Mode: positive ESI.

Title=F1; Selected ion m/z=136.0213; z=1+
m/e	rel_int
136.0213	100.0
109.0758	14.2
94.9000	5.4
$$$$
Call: Likely inorganic or metal-containing ion. This scan alone may not settle the call. Eluted at 8.5 min.

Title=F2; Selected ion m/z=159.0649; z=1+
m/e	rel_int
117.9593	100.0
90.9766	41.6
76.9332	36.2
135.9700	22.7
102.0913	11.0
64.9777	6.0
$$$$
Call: Likely inorganic or metal-containing ion. Eluted at 8.5 min.

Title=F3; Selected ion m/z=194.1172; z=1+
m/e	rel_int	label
194.1171	100.0	C11H16NO2+ (precursor)
135.0438	71.7	C8H7O2+ (C3H9N lost)
148.9768	29.3
58.0655	21.5	C3H8N+
130.9661	21.2
111.9684	7.5
129.9784	6.2
107.0490	2.6
$$$$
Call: [M]+ of C11H16NO2; best candidate, uncertain: (4-carboxyphenyl)methyl-trimethylazanium, C[N+](C)(C)Cc1ccc(C(=O)O)cc1. Eluted at 8.5 min.
Chance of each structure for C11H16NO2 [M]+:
  (4-carboxyphenyl)methyl-trimethylazanium, C[N+](C)(C)Cc1ccc(C(=O)O)cc1 0.52
  something else 0.48

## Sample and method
Organism: Mus musculus
Instrument: Q Exactive
Study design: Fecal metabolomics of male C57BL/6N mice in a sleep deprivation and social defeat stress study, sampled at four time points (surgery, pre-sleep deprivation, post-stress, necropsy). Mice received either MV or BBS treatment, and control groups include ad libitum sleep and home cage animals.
Sample metadata: strain: C57BL/6N; time: necropsy; latitude and longitude as deposited: 42.06 N, 87.67 W; treatment: MV; material: stool; method: C18 reverse phase, positive mode, Q Exactive; sleep: ad libitum; extract: methanol-water (1:1)
Data set: ONR Primary - Stool
Keywords: sleep, GNPS, ONR, Stool, Metabolomics
Accession: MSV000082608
